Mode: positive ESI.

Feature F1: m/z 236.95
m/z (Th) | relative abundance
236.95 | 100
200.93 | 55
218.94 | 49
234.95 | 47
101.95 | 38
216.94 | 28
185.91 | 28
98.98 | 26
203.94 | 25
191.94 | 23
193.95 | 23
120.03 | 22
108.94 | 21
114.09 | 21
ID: Reads as inorganic or metal-containing ion. Observed at 134 s.

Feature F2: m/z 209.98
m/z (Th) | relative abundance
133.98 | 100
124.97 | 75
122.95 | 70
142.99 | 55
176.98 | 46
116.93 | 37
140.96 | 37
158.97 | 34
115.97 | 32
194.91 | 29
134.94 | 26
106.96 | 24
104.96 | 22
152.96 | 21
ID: Reads as inorganic or metal-containing ion. Observed at 134 s.

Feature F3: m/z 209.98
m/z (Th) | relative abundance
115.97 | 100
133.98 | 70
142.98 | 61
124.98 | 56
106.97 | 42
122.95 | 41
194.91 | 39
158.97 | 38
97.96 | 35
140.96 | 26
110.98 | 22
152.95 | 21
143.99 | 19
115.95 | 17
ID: Reads as inorganic or metal-containing ion. Observed at 135 s.

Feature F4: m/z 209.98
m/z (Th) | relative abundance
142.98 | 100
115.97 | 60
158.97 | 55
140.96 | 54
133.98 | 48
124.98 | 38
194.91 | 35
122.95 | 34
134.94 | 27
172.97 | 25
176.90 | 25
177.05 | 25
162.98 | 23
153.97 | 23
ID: Reads as inorganic or metal-containing ion. Observed at 136 s.

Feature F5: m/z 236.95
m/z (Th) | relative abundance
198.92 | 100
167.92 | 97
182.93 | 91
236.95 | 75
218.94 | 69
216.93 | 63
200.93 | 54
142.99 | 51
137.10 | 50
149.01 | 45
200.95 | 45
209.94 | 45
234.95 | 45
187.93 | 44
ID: Reads as inorganic or metal-containing ion. Observed at 137 s.

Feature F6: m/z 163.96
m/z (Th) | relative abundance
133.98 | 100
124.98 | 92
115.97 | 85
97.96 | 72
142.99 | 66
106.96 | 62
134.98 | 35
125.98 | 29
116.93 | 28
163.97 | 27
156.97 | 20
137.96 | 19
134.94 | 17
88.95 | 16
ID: Reads as inorganic or metal-containing ion. Observed at 139 s.

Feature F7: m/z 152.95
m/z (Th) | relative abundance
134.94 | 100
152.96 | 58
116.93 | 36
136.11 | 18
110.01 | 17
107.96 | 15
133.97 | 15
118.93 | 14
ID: Reads as inorganic or metal-containing ion. Observed at 139 s.

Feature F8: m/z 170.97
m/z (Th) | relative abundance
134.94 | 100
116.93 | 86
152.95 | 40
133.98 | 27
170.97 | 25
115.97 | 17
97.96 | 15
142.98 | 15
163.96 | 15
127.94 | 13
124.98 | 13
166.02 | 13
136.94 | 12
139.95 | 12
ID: Reads as inorganic or metal-containing ion. Observed at 141 s.

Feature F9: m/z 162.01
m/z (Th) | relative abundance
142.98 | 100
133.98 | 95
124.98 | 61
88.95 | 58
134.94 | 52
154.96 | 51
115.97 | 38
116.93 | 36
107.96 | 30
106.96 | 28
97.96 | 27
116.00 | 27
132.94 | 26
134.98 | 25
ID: Reads as inorganic or metal-containing ion. Observed at 143 s.

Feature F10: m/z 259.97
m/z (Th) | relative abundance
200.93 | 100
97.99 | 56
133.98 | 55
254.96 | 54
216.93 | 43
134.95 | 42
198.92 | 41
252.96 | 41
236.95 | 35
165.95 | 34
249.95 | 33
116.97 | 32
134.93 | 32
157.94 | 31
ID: Reads as inorganic or metal-containing ion. Observed at 144 s.

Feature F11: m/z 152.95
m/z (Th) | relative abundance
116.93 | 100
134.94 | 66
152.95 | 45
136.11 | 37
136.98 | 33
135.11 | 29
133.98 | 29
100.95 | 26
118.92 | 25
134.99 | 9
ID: Reads as inorganic or metal-containing ion. Observed at 145 s.

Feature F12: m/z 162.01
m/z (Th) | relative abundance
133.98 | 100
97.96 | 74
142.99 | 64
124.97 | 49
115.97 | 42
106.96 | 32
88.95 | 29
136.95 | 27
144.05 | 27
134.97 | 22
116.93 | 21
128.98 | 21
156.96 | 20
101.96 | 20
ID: Reads as inorganic or metal-containing ion. Observed at 145 s.

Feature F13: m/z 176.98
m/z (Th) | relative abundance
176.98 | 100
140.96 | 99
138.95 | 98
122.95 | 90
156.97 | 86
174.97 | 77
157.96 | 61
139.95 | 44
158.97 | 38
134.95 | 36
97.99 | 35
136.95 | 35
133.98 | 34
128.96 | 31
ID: Reads as inorganic or metal-containing ion. Observed at 145 s.

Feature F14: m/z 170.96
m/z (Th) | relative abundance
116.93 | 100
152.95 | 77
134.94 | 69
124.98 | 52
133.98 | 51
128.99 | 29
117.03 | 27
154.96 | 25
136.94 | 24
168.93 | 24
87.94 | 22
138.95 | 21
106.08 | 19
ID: Reads as inorganic or metal-containing ion. Observed at 146 s.

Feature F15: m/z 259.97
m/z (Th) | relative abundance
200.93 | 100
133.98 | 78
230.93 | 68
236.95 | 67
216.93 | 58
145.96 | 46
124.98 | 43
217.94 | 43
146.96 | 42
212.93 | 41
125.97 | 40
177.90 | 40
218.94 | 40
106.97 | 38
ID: Reads as inorganic or metal-containing ion. Observed at 147 s.

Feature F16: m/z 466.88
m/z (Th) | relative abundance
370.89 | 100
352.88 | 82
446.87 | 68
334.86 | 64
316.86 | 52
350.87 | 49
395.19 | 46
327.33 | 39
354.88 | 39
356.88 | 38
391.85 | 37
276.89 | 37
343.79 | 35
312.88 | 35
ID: Reads as inorganic or metal-containing ion. Observed at 148 s.

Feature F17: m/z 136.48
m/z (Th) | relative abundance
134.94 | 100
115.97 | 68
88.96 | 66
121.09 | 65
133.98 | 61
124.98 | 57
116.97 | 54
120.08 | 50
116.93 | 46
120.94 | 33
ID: Reads as inorganic or metal-containing ion. Observed at 148 s.

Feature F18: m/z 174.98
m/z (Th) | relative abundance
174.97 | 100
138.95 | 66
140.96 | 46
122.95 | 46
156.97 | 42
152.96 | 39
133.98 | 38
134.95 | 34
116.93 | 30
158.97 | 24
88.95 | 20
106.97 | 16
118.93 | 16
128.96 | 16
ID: Reads as inorganic or metal-containing ion. Observed at 149 s.

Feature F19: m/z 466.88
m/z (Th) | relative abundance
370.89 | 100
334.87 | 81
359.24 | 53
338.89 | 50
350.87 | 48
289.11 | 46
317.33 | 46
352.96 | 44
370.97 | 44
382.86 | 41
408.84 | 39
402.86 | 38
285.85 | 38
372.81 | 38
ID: Reads as inorganic or metal-containing ion. Observed at 150 s.

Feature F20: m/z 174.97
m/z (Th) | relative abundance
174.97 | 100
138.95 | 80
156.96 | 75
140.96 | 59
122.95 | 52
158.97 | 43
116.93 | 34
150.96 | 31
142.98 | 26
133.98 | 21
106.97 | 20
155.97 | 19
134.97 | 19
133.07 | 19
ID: Reads as inorganic or metal-containing ion. Observed at 150 s.

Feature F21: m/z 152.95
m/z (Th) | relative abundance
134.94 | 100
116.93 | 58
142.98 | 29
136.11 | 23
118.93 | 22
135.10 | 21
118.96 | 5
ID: Reads as inorganic or metal-containing ion. Observed at 151 s.

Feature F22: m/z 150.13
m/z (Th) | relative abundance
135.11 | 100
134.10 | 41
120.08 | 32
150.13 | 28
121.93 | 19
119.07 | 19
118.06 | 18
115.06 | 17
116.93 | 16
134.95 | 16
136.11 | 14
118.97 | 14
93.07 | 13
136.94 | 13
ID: Composition C10H16N+; not identified further. This scan alone may not settle the call. Observed at 152 s.

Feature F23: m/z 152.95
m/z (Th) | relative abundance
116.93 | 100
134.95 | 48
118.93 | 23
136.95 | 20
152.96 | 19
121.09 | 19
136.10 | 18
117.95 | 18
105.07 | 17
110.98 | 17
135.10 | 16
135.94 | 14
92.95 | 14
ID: Best ion formula, uncertain: C3H6BrO2+. This scan alone may not settle the call. Observed at 154 s.

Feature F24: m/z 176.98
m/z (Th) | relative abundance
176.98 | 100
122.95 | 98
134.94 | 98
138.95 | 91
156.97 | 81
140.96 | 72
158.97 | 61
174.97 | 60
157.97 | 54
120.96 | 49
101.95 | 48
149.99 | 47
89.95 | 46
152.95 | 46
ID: Reads as inorganic or metal-containing ion. Observed at 154 s.

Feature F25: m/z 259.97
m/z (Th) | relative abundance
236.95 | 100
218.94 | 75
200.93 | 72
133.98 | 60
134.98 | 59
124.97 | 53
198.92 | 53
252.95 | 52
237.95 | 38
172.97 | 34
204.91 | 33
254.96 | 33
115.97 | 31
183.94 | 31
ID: Reads as inorganic or metal-containing ion. Observed at 154 s.

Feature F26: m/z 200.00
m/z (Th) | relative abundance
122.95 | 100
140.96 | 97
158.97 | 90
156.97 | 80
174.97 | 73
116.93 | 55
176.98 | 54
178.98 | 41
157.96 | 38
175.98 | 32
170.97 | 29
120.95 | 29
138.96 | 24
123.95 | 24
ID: Reads as inorganic or metal-containing ion. Observed at 155 s.

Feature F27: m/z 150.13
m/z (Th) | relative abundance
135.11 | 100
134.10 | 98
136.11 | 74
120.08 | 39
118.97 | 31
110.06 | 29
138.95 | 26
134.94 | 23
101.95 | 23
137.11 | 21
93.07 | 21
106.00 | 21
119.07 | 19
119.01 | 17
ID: Composition C10H16N+; not identified further. This scan alone may not settle the call. Observed at 156 s.

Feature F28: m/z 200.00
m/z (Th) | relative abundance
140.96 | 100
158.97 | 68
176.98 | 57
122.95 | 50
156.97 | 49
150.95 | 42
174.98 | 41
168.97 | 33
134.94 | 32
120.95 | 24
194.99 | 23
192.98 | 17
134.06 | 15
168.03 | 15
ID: Reads as inorganic or metal-containing ion. Observed at 156 s.

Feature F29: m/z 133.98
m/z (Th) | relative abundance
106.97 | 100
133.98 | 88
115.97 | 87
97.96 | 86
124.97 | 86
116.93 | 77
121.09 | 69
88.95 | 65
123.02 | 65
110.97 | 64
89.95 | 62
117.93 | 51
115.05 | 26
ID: Reads as inorganic or metal-containing ion. Observed at 162 s.

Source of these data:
Organism: Homo sapiens
Mass spectrometer: maXis
Preparation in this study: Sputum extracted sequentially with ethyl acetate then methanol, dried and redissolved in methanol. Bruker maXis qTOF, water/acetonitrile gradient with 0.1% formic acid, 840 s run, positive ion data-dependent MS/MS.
Run details: clinical group: cystic fibrosis; extract: ethyl acetate then methanol; method: Bruker maXis qTOF, positive mode, LC-MS/MS; material: sputum
Data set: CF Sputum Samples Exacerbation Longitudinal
Tags: cystic fibrosis, sputum
